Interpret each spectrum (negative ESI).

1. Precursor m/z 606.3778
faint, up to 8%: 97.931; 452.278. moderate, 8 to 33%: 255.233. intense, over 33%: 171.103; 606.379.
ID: Tentatively the lipid PE 25:1;O (C30H58NO9P, [M-H]-). Estimated probability 0.61.
Peak formulas, by exact mass: 606.379: C30H57NO9P- (precursor); 452.278: C21H43NO7P-; 255.233: C16H31O2-; 171.103: C9H15O3-

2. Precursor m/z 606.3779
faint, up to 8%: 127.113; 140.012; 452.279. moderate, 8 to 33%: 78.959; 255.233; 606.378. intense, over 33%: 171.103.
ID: Tentatively the lipid PE 25:1;O (C30H58NO9P, [M-H]-). Estimated probability 0.61.
Peak formulas, by exact mass: 606.378: C30H57NO9P- (precursor); 452.279: C21H43NO7P-; 255.233: C16H31O2-; 171.103: C9H15O3-; 140.012: C2H7NO4P-; 78.959: O3P-

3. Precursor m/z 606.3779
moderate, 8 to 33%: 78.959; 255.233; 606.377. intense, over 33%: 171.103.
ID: Tentatively the lipid PE 25:1;O (C30H58NO9P, [M-H]-). Estimated probability 0.61.
Peak formulas, by exact mass: 606.377: C30H57NO9P- (precursor); 255.233: C16H31O2-; 171.103: C9H15O3-; 78.959: O3P-

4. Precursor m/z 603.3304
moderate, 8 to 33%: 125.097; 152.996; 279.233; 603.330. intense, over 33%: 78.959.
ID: Tentative composition C30H52O10P-.
Peak formulas, by exact mass: 603.330: C30H52O10P- (precursor); 279.233: C18H31O2-; 152.996: C3H6O5P-; 125.097: C8H13O-; 78.959: O3P-

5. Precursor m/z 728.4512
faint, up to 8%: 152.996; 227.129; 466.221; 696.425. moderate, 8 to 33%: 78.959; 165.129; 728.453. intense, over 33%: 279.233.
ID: Tentatively the lipid PC 30:4;O2 (C38H68NO10P, [M-H]-). Estimated probability 0.56.
Peak formulas, by exact mass: 728.453: C38H67NO10P- (precursor); 696.425: C37H63NO9P-; 466.221: C20H37NO9P-; 279.233: C18H31O2-; 227.129: C12H19O4-; 165.129: C11H17O-; 152.996: C3H6O5P-; 78.959: O3P-

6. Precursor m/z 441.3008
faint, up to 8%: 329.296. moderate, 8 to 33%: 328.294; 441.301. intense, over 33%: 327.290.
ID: The ion is C28H41O4-. This scan alone may not settle the call.

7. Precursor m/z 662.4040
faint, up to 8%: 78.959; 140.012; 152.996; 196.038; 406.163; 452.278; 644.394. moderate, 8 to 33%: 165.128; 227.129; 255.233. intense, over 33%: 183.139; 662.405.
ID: Probably PE 28:2;O2, C33H62NO10P, as [M-H]-. Estimated probability 0.79.
Peak formulas, by exact mass: 662.405: C33H61NO10P- (precursor); 644.394: C33H59NO9P-; 452.278: C21H43NO7P-; 406.163: C17H29NO8P-; 255.233: C16H31O2-; 227.129: C12H19O4-; 196.038: C5H11NO5P-; 183.139: C11H19O2-; 165.128: C11H17O-; 152.996: C3H6O5P-; 140.012: C2H7NO4P-; 78.959: O3P-

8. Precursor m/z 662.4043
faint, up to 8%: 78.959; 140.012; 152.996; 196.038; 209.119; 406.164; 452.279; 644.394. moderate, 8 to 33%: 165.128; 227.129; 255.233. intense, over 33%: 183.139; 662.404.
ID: Probably PE 28:2;O2, C33H62NO10P, as [M-H]-. Estimated probability 0.79.
Peak formulas, by exact mass: 662.404: C33H61NO10P- (precursor); 644.394: C33H59NO9P-; 452.279: C21H43NO7P-; 406.164: C17H29NO8P-; 255.233: C16H31O2-; 227.129: C12H19O4-; 196.038: C5H11NO5P-; 183.139: C11H19O2-; 165.128: C11H17O-; 152.996: C3H6O5P-; 140.012: C2H7NO4P-; 78.959: O3P-

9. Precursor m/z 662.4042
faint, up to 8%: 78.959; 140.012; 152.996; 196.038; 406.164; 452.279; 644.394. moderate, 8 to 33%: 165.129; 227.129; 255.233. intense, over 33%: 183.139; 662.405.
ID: Probably PE 28:2;O2, C33H62NO10P, as [M-H]-. Estimated probability 0.79.
Peak formulas, by exact mass: 662.405: C33H61NO10P- (precursor); 644.394: C33H59NO9P-; 452.279: C21H43NO7P-; 406.164: C17H29NO8P-; 255.233: C16H31O2-; 227.129: C12H19O4-; 196.038: C5H11NO5P-; 183.139: C11H19O2-; 165.129: C11H17O-; 152.996: C3H6O5P-; 140.012: C2H7NO4P-; 78.959: O3P-

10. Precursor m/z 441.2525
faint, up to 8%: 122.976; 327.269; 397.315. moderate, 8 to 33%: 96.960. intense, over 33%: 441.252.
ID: Tentative composition C20H41O8S-. Likely class: Organic sulfuric acids and derivatives. Estimated probability 0.67.
Candidates for C20H42O8S [M-H]-, with the chance of each: 0.37 CCCCCCCCCCCCOCCOCCOCCOCCOS(=O)(=O)O; 0.63 other
Peak formulas, by exact mass: 441.252: C20H41O8S- (precursor); 122.976: C2H3O4S-; 96.960: HO4S-

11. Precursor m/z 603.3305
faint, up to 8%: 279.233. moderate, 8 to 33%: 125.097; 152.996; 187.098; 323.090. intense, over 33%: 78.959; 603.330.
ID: Tentative composition C30H52O10P-.
Peak formulas, by exact mass: 603.330: C30H52O10P- (precursor); 323.090: C12H20O8P-; 279.233: C18H31O2-; 187.098: C9H15O4-; 152.996: C3H6O5P-; 125.097: C8H13O-; 78.959: O3P-

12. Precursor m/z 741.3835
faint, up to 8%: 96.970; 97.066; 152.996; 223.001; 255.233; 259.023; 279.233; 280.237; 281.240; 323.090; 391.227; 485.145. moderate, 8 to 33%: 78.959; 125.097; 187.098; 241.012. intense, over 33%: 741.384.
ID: Probably PI 25:1;O2, C34H63O15P, as [M-H]-. Estimated probability 0.89.
Peak formulas, by exact mass: 741.384: C34H62O15P- (precursor); 323.090: C12H20O8P-; 279.233: C18H31O2-; 255.233: C16H31O2-; 241.012: C6H10O8P-; 223.001: C6H8O7P-; 187.098: C9H15O4-; 152.996: C3H6O5P-; 125.097: C8H13O-; 97.066: C6H9O-; 96.970: H2O4P-; 78.959: O3P-

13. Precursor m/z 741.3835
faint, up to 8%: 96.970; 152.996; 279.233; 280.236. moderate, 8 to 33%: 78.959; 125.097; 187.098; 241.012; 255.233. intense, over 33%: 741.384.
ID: Probably PI 25:1;O2, C34H63O15P, as [M-H]-. Estimated probability 0.89.
Peak formulas, by exact mass: 741.384: C34H62O15P- (precursor); 279.233: C18H31O2-; 255.233: C16H31O2-; 241.012: C6H10O8P-; 187.098: C9H15O4-; 152.996: C3H6O5P-; 125.097: C8H13O-; 96.970: H2O4P-; 78.959: O3P-

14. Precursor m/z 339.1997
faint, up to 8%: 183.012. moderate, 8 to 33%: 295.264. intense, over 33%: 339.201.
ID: Ion C19H31O3S-, likely [M-H]- of C19H32O3S; structure open.

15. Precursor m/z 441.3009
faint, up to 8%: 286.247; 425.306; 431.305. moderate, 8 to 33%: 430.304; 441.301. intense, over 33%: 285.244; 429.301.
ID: Tentative composition C28H41O4-. Estimated probability 0.53.
Peak formulas, by exact mass: 441.301: C28H41O4- (precursor); 285.244: C17H33O3-

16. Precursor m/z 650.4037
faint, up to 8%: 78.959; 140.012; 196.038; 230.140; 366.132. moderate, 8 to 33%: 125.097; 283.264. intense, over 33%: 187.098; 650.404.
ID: Tentatively the lipid PE 27:1;O2 (C32H62NO10P, [M-H]-). Estimated probability 0.60.
Peak formulas, by exact mass: 650.404: C32H61NO10P- (precursor); 366.132: C14H25NO8P-; 283.264: C18H35O2-; 230.140: C11H20NO4-; 196.038: C5H11NO5P-; 187.098: C9H15O4-; 140.012: C2H7NO4P-; 125.097: C8H13O-; 78.959: O3P-

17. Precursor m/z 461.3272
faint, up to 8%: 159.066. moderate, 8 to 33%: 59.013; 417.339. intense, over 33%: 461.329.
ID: Tentative composition C28H45O5-. Estimated probability 0.78.
Peak formulas, by exact mass: 461.329: C28H45O5- (precursor); 159.066: C7H11O4-; 59.013: C2H3O2-

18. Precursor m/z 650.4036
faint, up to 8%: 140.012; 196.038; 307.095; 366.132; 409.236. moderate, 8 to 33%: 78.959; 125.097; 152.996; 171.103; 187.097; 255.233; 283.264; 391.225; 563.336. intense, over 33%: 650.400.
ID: Ranked ion formulas (unconfirmed): C32H61NO10P- (100% of fragment height). Top candidate: [M-H]- of C32H62NO10P. Under C32H61NO10P-: peaks explained: 563.336 C28H52O9P-, 409.236 C19H38O7P-, 391.225 C19H36O6P-, 366.132 C14H25NO8P-, 307.095 C12H20O7P-, 283.264 C18H35O2-, 255.233 C16H31O2-, 196.038 C5H11NO5P-, 187.097 C9H15O4-, 171.103 C9H15O3-, 152.996 C3H6O5P-, 140.012 C2H7NO4P-, 125.097 C8H13O-, 78.959 O3P-.

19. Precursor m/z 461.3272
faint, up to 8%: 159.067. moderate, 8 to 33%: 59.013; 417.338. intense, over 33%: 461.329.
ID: Tentative composition C28H45O5-. Estimated probability 0.78.
Peak formulas, by exact mass: 461.329: C28H45O5- (precursor); 417.338: C27H45O3-; 159.067: C7H11O4-; 59.013: C2H3O2-

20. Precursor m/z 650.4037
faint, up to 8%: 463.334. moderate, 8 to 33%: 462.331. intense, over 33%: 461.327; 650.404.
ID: Tentatively the lipid PE 27:1;O2 (C32H62NO10P, [M-H]-). This scan alone may not settle the call. Estimated probability 0.88.

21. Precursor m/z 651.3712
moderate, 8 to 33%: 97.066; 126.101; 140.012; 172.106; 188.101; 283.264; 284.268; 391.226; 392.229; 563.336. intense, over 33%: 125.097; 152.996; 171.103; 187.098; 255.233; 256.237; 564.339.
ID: Tentatively the lipid PS 25:1;O (C31H58NO11P, [M-H]-). The selected precursor is its M+1 isotope peak. Estimated probability 0.56.

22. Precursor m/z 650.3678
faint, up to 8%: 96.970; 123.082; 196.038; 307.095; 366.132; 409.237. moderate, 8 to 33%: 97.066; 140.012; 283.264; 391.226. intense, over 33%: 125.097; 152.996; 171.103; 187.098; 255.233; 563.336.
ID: Tentatively the lipid PS 25:1;O (C31H58NO11P, [M-H]-). Estimated probability 0.60.
Peak formulas, by exact mass: 563.336: C28H52O9P-; 409.237: C19H38O7P-; 391.226: C19H36O6P-; 366.132: C14H25NO8P-; 307.095: C12H20O7P-; 283.264: C18H35O2-; 255.233: C16H31O2-; 196.038: C5H11NO5P-; 187.098: C9H15O4-; 171.103: C9H15O3-; 152.996: C3H6O5P-; 140.012: C2H7NO4P-; 125.097: C8H13O-; 123.082: C8H11O-; 97.066: C6H9O-; 96.970: H2O4P-
